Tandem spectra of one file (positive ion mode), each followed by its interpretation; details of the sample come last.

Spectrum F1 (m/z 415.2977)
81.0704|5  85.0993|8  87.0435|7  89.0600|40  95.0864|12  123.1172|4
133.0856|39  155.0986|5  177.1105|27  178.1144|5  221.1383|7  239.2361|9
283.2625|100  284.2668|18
Small ions: 95.0864 C7H11+, 89.0600 C4H9O2+, 87.0435 C4H7O2+. Often a marker: 89.0600 (polyethylene glycol unit); isomers are possible. Formula: undetermined. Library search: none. Retention time: 7.4 min.

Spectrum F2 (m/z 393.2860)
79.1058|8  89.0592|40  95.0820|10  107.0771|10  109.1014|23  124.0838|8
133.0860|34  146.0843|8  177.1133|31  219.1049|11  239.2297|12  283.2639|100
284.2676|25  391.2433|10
Ion formula probably C20H41O7+. A better scan would help confirm this. Retention time: 7.4 min.
Assigned peaks: m/z 89.0592 C4H9O2+ | m/z 109.1014 C8H13+ | m/z 283.2639 C18H35O2+

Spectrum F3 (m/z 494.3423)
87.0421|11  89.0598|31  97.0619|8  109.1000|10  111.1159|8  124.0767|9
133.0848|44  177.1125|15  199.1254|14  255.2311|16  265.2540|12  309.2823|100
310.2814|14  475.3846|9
Ion formula probably C26H49NNaO6+. A better scan would help confirm this. Retention time: 7.4 min.

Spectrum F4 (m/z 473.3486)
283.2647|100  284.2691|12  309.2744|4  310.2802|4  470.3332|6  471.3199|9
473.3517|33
Ion formula probably C26H49O7+. This ion alone may not settle the call. Retention time: 7.5 min.

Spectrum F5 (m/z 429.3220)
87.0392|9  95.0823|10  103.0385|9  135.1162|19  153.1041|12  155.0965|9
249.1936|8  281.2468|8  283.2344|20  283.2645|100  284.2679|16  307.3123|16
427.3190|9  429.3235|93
Ion formula probably C24H45O6+. A better scan would help confirm this. Retention time: 7.5 min.
Assigned peaks: m/z 103.0385 C4H7O3+ | m/z 135.1162 C10H15+ | m/z 281.2468 C18H33O2+ | m/z 283.2645 C18H35O2+

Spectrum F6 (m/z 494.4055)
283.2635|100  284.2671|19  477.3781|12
Composition C26H56NO7+; not identified further. Some main peaks are unassigned, so the spectrum may be mixed. Retention time: 7.6 min.

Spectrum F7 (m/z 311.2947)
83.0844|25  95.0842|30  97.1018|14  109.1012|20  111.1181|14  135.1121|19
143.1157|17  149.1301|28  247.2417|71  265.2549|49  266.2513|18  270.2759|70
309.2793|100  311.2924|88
Composition C20H39O2+; not identified further. Retention time: 7.6 min.

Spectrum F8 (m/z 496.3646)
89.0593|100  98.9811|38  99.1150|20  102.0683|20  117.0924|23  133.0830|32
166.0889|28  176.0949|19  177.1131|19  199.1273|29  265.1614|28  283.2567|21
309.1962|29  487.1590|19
Ion formula probably C28H50NO6+. A better scan would help confirm this. Retention time: 7.7 min.

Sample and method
Source: Homo sapiens
Acquired on: maXis impact HD
Study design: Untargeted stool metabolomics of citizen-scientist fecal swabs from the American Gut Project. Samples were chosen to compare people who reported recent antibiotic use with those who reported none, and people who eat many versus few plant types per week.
Material: stool (fecal swab)
Extract: 90% ethanol-water
Method: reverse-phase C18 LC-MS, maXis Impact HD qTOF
Title: American Gut Phase 1 - Metabolomics
Keywords: human, stool, fecal, metabolome
